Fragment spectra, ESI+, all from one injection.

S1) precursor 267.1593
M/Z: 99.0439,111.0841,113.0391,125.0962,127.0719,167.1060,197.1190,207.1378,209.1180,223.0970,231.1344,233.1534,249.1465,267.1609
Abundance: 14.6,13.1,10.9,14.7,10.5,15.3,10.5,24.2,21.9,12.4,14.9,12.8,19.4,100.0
Best ion formula, uncertain: C15H23O4+. Retention time: 193 s.

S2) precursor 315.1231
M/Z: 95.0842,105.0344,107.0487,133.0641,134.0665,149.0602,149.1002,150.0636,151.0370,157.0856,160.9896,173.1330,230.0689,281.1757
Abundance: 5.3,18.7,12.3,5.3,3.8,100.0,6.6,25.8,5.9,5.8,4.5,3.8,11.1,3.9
Likely Diethylene glycol dibenzoate, O=C(OCCOCCOC(=O)c1ccccc1)c1ccccc1 (C18H18O5, [M+H]+). Class: Benzene and substituted derivatives. This scan alone may not settle the call. Retention time: 194 s.
Peak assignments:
- 157.0856: C8H13O3+
- 149.0602: C9H9O2+
- 107.0487: C7H7O+
- 105.0344: C7H5O+ benzoyl
Possible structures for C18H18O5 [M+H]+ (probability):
- Diethylene glycol dibenzoate, O=C(OCCOCCOC(=O)c1ccccc1)c1ccccc1, p=0.84
- not listed, p=0.16

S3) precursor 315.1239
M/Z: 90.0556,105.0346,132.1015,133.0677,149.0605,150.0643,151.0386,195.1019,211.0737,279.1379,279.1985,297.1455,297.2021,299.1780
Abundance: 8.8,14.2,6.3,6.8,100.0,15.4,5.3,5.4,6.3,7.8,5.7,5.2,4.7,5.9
Best ion formula, uncertain: C18H19O5+. Retention time: 198 s.
Peak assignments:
- 195.1019: C11H15O3+
- 151.0386: C8H7O3+
- 149.0605: C9H9O2+
- 105.0346: C7H5O+
Possible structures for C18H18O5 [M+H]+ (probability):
- Diethylene glycol dibenzoate, O=C(OCCOCCOC(=O)c1ccccc1)c1ccccc1, p=0.43
- not listed, p=0.57

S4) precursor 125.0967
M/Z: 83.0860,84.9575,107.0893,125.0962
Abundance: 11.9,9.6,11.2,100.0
Ion formula C8H13O+; adduct and structure open. This scan alone may not settle the call. Retention time: 200 s.

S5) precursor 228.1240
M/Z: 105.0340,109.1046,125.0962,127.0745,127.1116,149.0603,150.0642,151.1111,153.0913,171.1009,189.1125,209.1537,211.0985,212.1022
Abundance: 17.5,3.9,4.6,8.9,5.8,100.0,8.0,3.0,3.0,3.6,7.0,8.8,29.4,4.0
Likely 2-(2-Hydroxyethoxy)ethyl benzoate, O=C(OCCOCCO)c1ccccc1 (C11H14O4, [M+NH4]+). Class: Benzene and substituted derivatives. Retention time: 201 s.
Peak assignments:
- 211.0985: C11H15O4+ loss of NH3
- 189.1125: C9H17O4+ loss of C2HN
- 149.0603: C9H9O2+ loss of C2H9NO2
- 127.1116: C8H15O+
- 125.0962: C8H13O+
- 105.0340: C7H5O+ benzoyl
Possible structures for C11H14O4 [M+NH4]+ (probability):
- 2-(2-Hydroxyethoxy)ethyl benzoate, O=C(OCCOCCO)c1ccccc1, p=0.73
- not listed, p=0.27

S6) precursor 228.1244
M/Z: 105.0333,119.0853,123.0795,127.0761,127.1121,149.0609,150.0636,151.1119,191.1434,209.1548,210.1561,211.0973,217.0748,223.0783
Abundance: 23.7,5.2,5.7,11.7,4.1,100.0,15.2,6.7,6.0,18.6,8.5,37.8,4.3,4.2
Likely 2-(2-Hydroxyethoxy)ethyl benzoate, O=C(OCCOCCO)c1ccccc1 (C11H14O4, [M+NH4]+). Class: Benzene and substituted derivatives. Retention time: 203 s.
Peak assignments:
- 211.0973: C11H15O4+ loss of NH3
- 151.1119: C10H15O+ loss of CH3NO3
- 149.0609: C9H9O2+ loss of C2H9NO2
- 127.1121: C8H15O+
- 127.0761: C7H11O2+
- 119.0853: C9H11+
- 105.0333: C7H5O+ benzoyl
Possible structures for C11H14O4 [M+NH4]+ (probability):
- 2-(2-Hydroxyethoxy)ethyl benzoate, O=C(OCCOCCO)c1ccccc1, p=0.72
- not listed, p=0.28

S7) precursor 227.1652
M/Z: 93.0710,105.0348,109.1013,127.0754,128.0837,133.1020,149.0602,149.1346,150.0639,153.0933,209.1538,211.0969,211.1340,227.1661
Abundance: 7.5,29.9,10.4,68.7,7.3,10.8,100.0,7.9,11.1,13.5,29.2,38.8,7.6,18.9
C13H23O3+; most likely C13H22O3 as [M+H]+. No structure assigned. Retention time: 206 s.
Peak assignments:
- 227.1661: C13H23O3+ precursor
- 211.1340: C12H19O3+ loss of CH4
- 209.1538: C13H21O2+ loss of H2O
- 153.0933: C9H13O2+ loss of C4H10O
- 149.1346: C11H17+ loss of C2H6O3
- 133.1020: C10H13+ loss of C3H10O3
- 127.0754: C7H11O2+
- 109.1013: C8H13+
- 105.0348: C7H5O+
- 93.0710: C7H9+

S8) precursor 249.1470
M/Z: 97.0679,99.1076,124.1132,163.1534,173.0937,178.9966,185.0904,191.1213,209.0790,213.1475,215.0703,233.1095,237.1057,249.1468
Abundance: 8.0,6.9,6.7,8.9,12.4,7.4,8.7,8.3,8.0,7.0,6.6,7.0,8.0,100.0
Best ion formula, uncertain: C13H22NaO3+. Another ion of the same compound would help confirm this. Retention time: 207 s.

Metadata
Organism: Homo sapiens
Mass spectrometer: maXis
Preparation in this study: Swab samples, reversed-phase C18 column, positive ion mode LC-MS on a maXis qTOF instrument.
Sample: material: swab, mouth; method: C18 column, positive mode, maXis
Title: Surferbiome Morocco
Tags: surferbiome, americangut
Accession: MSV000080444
